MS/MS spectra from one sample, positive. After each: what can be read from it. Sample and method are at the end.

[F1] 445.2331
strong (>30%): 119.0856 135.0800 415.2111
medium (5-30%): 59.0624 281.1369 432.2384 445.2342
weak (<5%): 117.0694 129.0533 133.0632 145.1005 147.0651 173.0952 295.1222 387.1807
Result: Composition C24H33N2O6+; not identified further. Another ion of the same compound would help confirm this. RT 0.5 min.

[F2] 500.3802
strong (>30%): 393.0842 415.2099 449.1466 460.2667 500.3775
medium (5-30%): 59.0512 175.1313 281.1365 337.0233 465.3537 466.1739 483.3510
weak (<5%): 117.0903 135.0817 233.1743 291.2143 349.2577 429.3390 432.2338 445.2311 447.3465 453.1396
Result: Ion formula probably C24H54NO9+. A better scan would help confirm this. Much of the strong signal is not assigned to this ion. RT 0.6 min.

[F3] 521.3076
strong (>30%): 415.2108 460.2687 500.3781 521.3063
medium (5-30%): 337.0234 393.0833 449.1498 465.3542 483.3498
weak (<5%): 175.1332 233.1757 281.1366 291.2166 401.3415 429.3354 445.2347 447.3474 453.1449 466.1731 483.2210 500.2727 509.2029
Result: Ion formula probably C24H50KO9+. A better scan would help confirm this. Much of the strong signal is not assigned to this ion. RT 0.6 min.

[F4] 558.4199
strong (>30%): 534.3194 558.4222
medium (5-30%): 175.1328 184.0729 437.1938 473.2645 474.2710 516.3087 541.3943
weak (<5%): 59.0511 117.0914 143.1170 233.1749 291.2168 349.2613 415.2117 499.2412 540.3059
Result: Ion formula probably C27H60NO10+. A better scan would help confirm this. Much of the strong signal is not assigned to this ion. RT 0.6 min.

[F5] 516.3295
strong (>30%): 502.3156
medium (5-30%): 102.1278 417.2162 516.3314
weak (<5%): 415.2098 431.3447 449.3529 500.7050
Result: Low-mass fragments fit 102.1278 C6H16N+. Candidate ion formulas, none certain: C30H46NO6+ 0.36. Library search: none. RT 0.6 min.

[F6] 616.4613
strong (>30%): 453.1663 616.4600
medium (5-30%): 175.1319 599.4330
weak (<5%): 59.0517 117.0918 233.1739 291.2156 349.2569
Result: Ion formula probably C30H66NO11+. RT 0.7 min.

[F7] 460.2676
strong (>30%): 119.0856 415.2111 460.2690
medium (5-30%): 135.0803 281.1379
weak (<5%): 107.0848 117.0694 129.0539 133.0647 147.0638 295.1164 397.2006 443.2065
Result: Ion formula probably C26H38NO6+. (p = 0.59). RT 0.7 min.
Peaks:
- 460.2690 = precursor
- 415.2111 = C24H31O6+ (C2H7N lost)
- 281.1379 = C15H21O5+
- 135.0803 = C9H11O+
- 119.0856 = C9H11+

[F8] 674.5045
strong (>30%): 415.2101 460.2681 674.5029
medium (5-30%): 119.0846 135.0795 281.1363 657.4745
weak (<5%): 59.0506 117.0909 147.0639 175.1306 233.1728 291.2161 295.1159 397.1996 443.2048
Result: Low-mass fragments fit 119.0846 C9H11+. Candidate ion formulas, none certain: C39H68N3O6+ 0.14. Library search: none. RT 0.7 min.

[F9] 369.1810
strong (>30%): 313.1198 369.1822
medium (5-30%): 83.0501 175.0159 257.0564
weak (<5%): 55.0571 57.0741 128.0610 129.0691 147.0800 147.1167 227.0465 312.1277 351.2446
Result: Neutral losses: C4H8 to 313.1198. Candidate ion formulas, none certain: C19H30O5P+ 0.26. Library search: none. RT 0.8 min.

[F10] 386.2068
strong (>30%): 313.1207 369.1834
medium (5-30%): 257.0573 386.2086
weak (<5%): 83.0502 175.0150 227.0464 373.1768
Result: Ion formula probably C19H33NO5P+. (p = 0.57). RT 0.8 min.
Peaks:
- 386.2086 = precursor
- 369.1834 = C19H30O5P+ (NH3 lost)
- 313.1207 = C15H22O5P+ (C4H11N lost)
- 257.0573 = C11H14O5P+
- 175.0150 = C6H8O4P+

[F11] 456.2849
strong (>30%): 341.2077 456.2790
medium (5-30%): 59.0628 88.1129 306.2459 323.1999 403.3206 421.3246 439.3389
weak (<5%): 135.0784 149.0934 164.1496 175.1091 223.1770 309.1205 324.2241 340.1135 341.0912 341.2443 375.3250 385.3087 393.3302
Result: Ion formula probably C26H38N3O4+. (p = 0.59). RT 0.9 min.
Peaks:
- 341.2077 = C20H27N3O2+•
- 323.1999 = C22H27O2+
- 88.1129 = C5H14N+

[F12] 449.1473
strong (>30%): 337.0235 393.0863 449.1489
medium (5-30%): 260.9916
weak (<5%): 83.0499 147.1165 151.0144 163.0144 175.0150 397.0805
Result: Neutral losses: C4H8 to 393.0863. Formula: undetermined. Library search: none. RT 0.9 min.

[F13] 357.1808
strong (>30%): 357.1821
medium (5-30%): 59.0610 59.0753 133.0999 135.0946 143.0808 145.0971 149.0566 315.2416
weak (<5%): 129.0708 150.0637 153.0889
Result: Low-mass fragments fit 143.0808 C6H11N2O2+, 59.0610 C2H7N2+. Formula: undetermined. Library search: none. RT 1.0 min.

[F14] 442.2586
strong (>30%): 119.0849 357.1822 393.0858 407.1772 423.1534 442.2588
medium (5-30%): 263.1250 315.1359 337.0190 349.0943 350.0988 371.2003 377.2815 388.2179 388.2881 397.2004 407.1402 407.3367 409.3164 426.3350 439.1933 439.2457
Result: Neutral losses: C2H7N to 397.2004. Low-mass fragments fit 119.0849 C9H11+. Formula: undetermined. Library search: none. RT 1.0 min.

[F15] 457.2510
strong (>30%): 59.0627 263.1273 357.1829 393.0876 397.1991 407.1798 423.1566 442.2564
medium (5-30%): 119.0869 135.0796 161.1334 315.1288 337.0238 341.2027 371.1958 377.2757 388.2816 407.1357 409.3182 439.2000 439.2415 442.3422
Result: Neutral losses: H2O to 439.2415. Formula: undetermined. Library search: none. RT 1.0 min.

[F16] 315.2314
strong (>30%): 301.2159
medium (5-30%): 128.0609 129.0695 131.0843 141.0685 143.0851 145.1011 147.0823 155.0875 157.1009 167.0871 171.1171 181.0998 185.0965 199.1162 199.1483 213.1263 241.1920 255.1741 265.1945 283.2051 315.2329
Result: Ion formula probably C21H31O2+. (p = 0.87). RT 1.0 min.
Peaks:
- 315.2329 = precursor
- 301.2159 = C20H29O2+ (CH2 lost)
- 283.2051 = C20H27O+ (CH4O lost)
- 265.1945 = C20H25+ (CH6O2 lost)
- 255.1741 = C18H23O+ (C3H8O lost)
- 213.1263 = C15H17O+
- 199.1483 = C15H19+
- 185.0965 = C13H13O+
- 171.1171 = C13H15+
- 157.1009 = C12H13+
- 145.1011 = C11H13+
- 143.0851 = C11H11+
- 131.0843 = C10H11+
- 129.0695 = C10H9+
- 128.0609 = C10H8+•

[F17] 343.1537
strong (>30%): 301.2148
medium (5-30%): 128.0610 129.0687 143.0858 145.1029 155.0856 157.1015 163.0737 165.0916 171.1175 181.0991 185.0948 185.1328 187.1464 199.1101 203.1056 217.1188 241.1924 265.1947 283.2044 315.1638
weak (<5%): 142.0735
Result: Likely formula C20H22O5 ([M+H]+, ion C20H23O5+). Much of the strong signal is not assigned to this ion. RT 1.0 min.

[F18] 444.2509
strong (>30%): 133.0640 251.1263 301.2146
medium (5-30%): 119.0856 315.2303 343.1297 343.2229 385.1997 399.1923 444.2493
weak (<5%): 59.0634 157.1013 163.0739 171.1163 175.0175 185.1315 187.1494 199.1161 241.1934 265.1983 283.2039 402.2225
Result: Neutral losses: C2H7N to 399.1923. Low-mass fragments fit 119.0856 C9H11+. Candidate ion formulas, none certain: C21H38N3O5S+ 0.09. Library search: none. RT 1.0 min.

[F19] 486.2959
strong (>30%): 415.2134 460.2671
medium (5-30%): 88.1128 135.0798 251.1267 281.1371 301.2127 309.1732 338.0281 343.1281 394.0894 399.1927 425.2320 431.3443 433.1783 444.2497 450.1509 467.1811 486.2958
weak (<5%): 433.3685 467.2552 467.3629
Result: Neutral losses: C3H6 to 444.2497. Low-mass fragments fit 88.1128 C5H14N+. Formula: undetermined. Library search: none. RT 1.0 min.

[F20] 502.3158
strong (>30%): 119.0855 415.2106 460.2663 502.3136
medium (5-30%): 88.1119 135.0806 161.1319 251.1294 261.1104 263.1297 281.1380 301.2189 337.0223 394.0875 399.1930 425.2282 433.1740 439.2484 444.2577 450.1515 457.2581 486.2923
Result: Neutral losses: C2H7N to 457.2581. Low-mass fragments fit 161.1319 C12H17+, 135.0806 C9H11O+, 119.0855 C9H11+, 88.1119 C5H14N+. Candidate ion formulas, none certain: C29H44NO6+ 0.38. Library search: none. RT 1.0 min.

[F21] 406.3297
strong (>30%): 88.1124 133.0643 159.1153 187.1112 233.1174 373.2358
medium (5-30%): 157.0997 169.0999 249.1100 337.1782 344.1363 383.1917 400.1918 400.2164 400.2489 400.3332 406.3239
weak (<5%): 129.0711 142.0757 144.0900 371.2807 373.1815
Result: Ion formula probably C25H44NO3+. RT 1.0 min.

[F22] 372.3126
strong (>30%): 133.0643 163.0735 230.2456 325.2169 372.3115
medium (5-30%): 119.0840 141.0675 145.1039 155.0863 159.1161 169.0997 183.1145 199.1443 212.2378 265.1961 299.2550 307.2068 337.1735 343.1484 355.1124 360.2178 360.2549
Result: Ion formula probably C21H42NO4+. A better scan would help confirm this. Much of the strong signal is not assigned to this ion. RT 1.1 min.

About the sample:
Organism or sample type: Homo sapiens
This injection: material: plasma
Study: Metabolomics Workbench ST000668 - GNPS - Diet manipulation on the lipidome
Keywords: Metabolomics Workbench, ST000668, MS analysis
Repository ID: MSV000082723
